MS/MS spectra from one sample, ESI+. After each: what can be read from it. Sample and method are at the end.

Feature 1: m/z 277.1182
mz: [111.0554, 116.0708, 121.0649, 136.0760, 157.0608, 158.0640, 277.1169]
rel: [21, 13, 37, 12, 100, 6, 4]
ion: ["C5H7N2O+", "C5H10NO2+", "C8H9O+", "C8H10NO+", "C6H9N2O3+", null, "C14H17N2O4+ precursor"]
Annotation: Best ion formula, uncertain: C14H17N2O4+. Estimated probability 0.58. It comes off at 42 s.

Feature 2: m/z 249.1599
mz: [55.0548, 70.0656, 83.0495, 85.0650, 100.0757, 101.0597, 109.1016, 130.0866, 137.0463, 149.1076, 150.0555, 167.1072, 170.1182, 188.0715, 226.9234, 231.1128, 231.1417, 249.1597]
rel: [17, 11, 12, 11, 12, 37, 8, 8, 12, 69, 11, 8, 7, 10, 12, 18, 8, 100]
ion: ["C4H7+", "C4H8N+", "C5H7O+", "C5H9O+", "C5H10NO+", "C5H9O2+", "C8H13+", "C6H12NO2+", "C7H7NO2+•", "C9H13N2+", "C8H8NO2+ loss of C6H13N", "C10H15O2+ loss of C4H6N2", "C9H16NO2+ loss of C5H5N", null, null, null, null, "C14H21N2O2+ precursor"]
Annotation: Best ion formula, uncertain: C14H21N2O2+. This ion alone may not settle the call. Estimated probability 0.84. It comes off at 61 s.

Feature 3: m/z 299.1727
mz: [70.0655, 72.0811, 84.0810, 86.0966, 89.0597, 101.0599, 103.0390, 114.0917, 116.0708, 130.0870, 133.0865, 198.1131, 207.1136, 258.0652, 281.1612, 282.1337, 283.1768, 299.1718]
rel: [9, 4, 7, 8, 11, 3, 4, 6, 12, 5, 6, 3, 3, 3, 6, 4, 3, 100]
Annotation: Ranked ion formulas (unconfirmed): C13H23N4O4+, score 0.49; C11H28N2O5P+, score 0.23. Neutral losses: H2O to 281.1612. By mass alone: 133.0865 C6H13O3+, 130.0870 C6H12NO2+, 116.0708 C5H10NO2+, 114.0917 C6H12NO+, 101.0599 C5H9O2+, 89.0597 C4H9O2+, 86.0966 C5H12N+, 84.0810 C5H10N+, 72.0811 C4H10N+, 70.0655 C4H8N+. It comes off at 63 s.

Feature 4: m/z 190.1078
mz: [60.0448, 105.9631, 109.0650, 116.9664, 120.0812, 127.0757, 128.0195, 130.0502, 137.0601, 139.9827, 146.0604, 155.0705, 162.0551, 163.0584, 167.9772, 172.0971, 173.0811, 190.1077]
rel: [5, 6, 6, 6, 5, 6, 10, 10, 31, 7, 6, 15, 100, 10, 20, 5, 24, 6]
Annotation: C8H16NO4+; most likely C8H12O4 as [M+NH4]+. No structure assigned. It comes off at 94 s.

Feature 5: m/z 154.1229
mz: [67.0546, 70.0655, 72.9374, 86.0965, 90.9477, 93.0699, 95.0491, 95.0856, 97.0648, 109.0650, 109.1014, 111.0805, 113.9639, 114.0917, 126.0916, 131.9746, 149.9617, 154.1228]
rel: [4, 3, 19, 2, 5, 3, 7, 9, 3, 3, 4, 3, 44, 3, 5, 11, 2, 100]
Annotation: Best ion formula, uncertain: C9H16NO+. It comes off at 141 s.

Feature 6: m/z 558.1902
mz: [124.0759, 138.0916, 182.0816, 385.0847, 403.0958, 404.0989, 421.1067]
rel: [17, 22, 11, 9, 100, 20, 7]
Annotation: By mass alone: 138.0916 C8H12NO+, 124.0759 C7H10NO+. It comes off at 165 s.

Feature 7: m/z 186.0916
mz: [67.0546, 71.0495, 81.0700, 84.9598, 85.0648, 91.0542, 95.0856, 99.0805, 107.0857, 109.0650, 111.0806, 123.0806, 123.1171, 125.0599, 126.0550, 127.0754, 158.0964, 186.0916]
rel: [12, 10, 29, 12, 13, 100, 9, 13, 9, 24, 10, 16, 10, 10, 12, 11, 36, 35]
ion: ["C5H7+", "C4H7O+", "C6H9+", null, null, "C7H7+ loss of C5H5NO", null, null, null, "C7H9O+ loss of C5H3N", null, null, null, null, null, null, "C11H12N+ loss of CO", "C12H12NO+ precursor"]
Annotation: C12H12NO+; most likely C12H11NO as [M+H]+. No structure assigned. Estimated probability 0.82. It comes off at 185 s.

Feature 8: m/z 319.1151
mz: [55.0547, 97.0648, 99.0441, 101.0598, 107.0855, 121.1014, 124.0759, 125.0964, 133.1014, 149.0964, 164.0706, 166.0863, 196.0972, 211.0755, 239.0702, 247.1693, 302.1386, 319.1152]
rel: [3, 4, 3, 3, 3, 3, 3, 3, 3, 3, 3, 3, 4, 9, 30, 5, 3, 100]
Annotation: Best ion formula, uncertain: C15H20NaO6+. It comes off at 188 s.

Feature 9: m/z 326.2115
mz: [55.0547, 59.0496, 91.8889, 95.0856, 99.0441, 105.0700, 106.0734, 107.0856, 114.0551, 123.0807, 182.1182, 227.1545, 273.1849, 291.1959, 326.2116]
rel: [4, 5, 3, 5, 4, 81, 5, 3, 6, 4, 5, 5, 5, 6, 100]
ion: ["C4H7+", "C3H7O+", null, "C7H11+", "C5H7O2+", "C8H9+", null, "C8H11+", "C5H8NO2+", "C8H11O+", "C10H16NO2+", null, "C18H25O2+ loss of C3H3N", null, "C21H28NO2+ precursor"]
Annotation: Best ion formula, uncertain: C21H28NO2+. Estimated probability 0.84. It comes off at 202 s.

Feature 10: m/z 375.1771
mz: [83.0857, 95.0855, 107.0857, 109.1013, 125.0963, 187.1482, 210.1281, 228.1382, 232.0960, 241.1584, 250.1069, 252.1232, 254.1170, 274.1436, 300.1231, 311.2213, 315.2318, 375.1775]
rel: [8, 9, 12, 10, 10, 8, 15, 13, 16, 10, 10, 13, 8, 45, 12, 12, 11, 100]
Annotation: By mass alone: 125.0963 C8H13O+, 109.1013 C8H13+, 107.0857 C8H11+, 95.0855 C7H11+, 83.0857 C6H11+. It comes off at 210 s.

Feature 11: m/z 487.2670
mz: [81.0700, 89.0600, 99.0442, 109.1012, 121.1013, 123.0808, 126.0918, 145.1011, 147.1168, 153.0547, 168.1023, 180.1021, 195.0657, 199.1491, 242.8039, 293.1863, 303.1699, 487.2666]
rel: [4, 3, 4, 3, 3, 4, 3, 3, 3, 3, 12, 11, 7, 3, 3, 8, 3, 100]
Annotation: Ion formula C26H40NaO7+; adduct and structure open. This ion alone may not settle the call. It comes off at 213 s.

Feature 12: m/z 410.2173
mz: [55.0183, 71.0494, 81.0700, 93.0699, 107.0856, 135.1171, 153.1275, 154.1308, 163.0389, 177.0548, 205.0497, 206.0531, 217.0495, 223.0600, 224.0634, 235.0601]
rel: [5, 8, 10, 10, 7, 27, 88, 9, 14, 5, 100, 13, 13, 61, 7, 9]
ion: ["C3H3O+", "C4H7O+", "C6H9+", "C7H9+", "C8H11+", "C10H15+", "C10H17O+", null, "C9H7O3+", "C10H9O3+", "C11H9O4+", null, "C12H9O4+", "C11H11O5+", null, "C12H11O5+"]
Annotation: [M+NH4]+ of C21H28O7; a weak lead is CC(=CCOc1c(CCC(=O)O)c(O)cc2occc12)CCC(O)C(C)(C)O or something close to it. Estimated probability 0.50. It comes off at 224 s.
Chance of each structure for C21H28O7 [M+NH4]+: CC(=CCOc1c(CCC(=O)O)c(O)cc2occc12)CCC(O)C(C)(C)O: 0.22; not listed: 0.78

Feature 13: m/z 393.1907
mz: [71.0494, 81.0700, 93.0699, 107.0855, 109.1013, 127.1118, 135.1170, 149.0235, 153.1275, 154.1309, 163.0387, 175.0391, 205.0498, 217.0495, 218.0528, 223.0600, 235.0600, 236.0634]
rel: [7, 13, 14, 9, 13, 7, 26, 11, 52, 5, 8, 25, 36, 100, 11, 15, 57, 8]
ion: ["C4H7O+", "C6H9+", "C7H9+", "C8H11+", "C8H13+", "C8H15O+", "C10H15+", "C8H5O3+", "C10H17O+", null, "C9H7O3+", "C10H7O3+", "C11H9O4+", "C12H9O4+", null, "C11H11O5+", "C12H11O5+", null]
Annotation: C21H29O7+; most likely C21H28O7 as [M+H]+. No structure assigned. Estimated probability 0.85. It comes off at 225 s.
Chance of each structure for C21H28O7 [M+H]+: CC(=CCOc1c(CCC(=O)O)c(O)cc2occc12)CCC(O)C(C)(C)O: 0.06; Cochlearol P, CC12CCC(O)C(C)(C)C1CCC(CC(=O)c1cc(O)ccc1O)(C(=O)O)O2: 0.04; not listed: 0.90

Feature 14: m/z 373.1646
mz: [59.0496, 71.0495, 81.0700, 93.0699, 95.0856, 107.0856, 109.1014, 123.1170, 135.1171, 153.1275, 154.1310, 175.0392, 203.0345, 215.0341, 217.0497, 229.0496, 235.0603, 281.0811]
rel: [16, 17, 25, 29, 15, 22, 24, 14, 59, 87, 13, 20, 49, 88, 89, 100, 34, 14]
ion: ["C3H7O+", "C4H7O+", "C6H9+", "C7H9+", "C7H11+", "C8H11+", "C8H13+", "C9H15+", "C10H15+", "C10H17O+", null, "C10H7O3+", "C11H7O4+", "C12H7O4+", "C12H9O4+", "C13H9O4+", "C12H11O5+", null]
Annotation: C21H25O6+; most likely C21H24O6 as [M+H]+. No structure assigned. Estimated probability 0.88. It comes off at 226 s.
Chance of each structure for C21H24O6 [M+H]+: CC(=CCOc1c2occc2cc2ccc(=O)oc12)CCC(O)C(C)(C)O: 0.26; 6',7'-Dihydroxybergamottin, CC(=CCOc1c2ccoc2cc2oc(=O)ccc12)CCC(O)C(C)(C)O: 0.23; not listed: 0.51

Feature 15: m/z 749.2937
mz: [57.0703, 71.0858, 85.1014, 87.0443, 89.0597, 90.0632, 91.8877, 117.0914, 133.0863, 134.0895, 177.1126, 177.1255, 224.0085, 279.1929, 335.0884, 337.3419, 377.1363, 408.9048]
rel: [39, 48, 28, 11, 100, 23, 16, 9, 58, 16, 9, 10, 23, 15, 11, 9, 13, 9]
ion: ["C4H9+", "C5H11+", "C6H13+", "C4H7O2+", null, null, null, "C6H13O2+", null, null, null, "C10H18NaO+", null, "C15H28NaO3+", "C18H16NaO5+", null, "C21H22NaO5+", null]
Annotation: C42H46NaO11+; most likely C42H46O11 as [M+Na]+. No structure assigned. Likely class: Coumarins and derivatives. This ion alone may not settle the call. Estimated probability 0.78. It comes off at 363 s.

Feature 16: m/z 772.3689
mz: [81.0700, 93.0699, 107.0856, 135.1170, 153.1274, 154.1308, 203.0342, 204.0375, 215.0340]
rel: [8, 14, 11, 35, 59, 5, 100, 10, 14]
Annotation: By mass alone: 153.1274 C10H17O+, 135.1170 C10H15+, 107.0856 C8H11+, 93.0699 C7H9+, 81.0700 C6H9+. It comes off at 367 s.

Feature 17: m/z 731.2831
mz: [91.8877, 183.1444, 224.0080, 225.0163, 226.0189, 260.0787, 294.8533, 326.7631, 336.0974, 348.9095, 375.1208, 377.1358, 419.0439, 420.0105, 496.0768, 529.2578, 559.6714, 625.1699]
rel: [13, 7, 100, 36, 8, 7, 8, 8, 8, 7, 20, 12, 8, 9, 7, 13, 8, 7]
ion: [null, null, null, "C11H6NaO4+", null, null, null, null, null, null, "C21H20NaO5+", "C21H22NaO5+", null, null, null, null, null, null]
Annotation: Best ion formula, uncertain: C42H44NaO10+. Likely class: Coumarins and derivatives. Estimated probability 0.83. It comes off at 398 s.
Chance of each structure for C42H44O10 [M+Na]+: C=C(C)C(CCC(C)=CCOc1c2ccoc2cc2oc(=O)ccc12)OC(C)(C)C(O)CCC(C)=CCOc1c2ccoc2cc2oc(=O)ccc12: 0.21; CC(=CCOc1c2c(cc3occc13)OC1(C=C2)OC(CCC(C)=CCOc2c3ccoc3cc3oc(=O)ccc23)C(C)(C)O1)CCC1OC1(C)C: 0.17; CC(=CCOC1=CC2(Oc3cc4occc4cc31)OC(CCC(C)=CCOc1c3ccoc3cc3oc(=O)ccc13)C(C)(C)O2)CCC1OC1(C)C: 0.07; not listed: 0.55

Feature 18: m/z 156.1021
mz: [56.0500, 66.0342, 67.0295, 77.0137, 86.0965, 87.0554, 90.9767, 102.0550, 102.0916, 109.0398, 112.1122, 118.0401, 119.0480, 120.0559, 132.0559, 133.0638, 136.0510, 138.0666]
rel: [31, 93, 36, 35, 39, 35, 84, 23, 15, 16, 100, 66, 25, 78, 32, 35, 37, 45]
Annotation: C8H14NO2+; most likely C8H13NO2 as [M+H]+. No structure assigned. It comes off at 473 s.
